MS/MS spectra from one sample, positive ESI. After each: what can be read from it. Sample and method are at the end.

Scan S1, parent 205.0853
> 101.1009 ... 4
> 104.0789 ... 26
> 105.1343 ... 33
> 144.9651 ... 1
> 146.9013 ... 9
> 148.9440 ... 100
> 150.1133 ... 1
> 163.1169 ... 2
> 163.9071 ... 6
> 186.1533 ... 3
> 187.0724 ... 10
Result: Tentative composition C12H13O3+. A better scan would help confirm this. Some main peaks are unassigned, so the spectrum may be mixed. RT 28.8 min.

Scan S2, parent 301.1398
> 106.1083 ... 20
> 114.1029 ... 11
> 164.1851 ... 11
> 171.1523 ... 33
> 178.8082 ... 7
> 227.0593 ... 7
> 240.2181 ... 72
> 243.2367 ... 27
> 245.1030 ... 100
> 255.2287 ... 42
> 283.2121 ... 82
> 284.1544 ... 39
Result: Tentative composition C16H22NaO4+. A better scan would help confirm this. RT 28.8 min.

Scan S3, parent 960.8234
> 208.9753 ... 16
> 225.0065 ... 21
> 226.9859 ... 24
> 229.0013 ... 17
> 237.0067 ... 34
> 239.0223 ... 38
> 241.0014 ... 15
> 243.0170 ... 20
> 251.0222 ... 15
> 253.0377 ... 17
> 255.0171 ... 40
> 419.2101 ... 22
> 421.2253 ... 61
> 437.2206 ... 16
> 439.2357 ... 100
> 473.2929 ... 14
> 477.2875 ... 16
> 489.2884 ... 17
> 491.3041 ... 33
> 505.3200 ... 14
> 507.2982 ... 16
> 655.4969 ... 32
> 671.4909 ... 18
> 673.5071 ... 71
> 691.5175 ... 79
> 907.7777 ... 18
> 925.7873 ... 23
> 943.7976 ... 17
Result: Tentative composition C57H111NNaO8+. Another ion of the same compound would help confirm this. RT 28.9 min.

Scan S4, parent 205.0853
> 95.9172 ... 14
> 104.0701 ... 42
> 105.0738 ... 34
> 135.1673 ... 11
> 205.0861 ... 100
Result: The ion is C12H13O3+. A better scan would help confirm this. RT 28.9 min.

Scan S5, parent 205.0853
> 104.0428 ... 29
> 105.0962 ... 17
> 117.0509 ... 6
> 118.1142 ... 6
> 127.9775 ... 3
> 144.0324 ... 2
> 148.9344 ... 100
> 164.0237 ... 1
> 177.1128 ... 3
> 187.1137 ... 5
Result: The ion is C12H13O3+. A better scan would help confirm this. Some main peaks are unassigned, so the spectrum may be mixed. RT 28.9 min.

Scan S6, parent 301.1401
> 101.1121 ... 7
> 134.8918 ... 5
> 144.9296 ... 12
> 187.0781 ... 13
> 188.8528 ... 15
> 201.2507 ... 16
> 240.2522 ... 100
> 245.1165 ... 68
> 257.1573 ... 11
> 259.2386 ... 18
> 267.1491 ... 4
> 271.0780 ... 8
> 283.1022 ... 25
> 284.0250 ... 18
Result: Tentative composition C16H22NaO4+. A better scan would help confirm this. RT 29.0 min.

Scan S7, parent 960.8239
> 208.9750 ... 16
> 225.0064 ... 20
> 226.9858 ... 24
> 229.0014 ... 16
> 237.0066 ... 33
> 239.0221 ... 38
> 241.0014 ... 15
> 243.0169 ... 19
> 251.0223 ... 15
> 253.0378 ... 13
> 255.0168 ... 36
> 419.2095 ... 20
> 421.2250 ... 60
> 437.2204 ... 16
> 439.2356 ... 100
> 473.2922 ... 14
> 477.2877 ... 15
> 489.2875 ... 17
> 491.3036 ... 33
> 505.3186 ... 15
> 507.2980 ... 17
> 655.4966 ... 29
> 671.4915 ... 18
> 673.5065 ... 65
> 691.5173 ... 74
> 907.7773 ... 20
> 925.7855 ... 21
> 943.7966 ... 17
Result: Losses from the precursor: NH3 to 943.7966, H2O + NH3 to 925.7855. Formula: undetermined. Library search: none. RT 29.0 min.

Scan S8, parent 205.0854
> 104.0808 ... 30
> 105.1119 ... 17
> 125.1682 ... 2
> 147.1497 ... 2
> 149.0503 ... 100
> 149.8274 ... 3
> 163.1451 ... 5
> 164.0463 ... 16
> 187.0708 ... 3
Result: The ion is C12H13O3+. A better scan would help confirm this. Some main peaks are unassigned, so the spectrum may be mixed. RT 29.1 min.

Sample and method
Acquired on: LTQ Velos ETD
Sample: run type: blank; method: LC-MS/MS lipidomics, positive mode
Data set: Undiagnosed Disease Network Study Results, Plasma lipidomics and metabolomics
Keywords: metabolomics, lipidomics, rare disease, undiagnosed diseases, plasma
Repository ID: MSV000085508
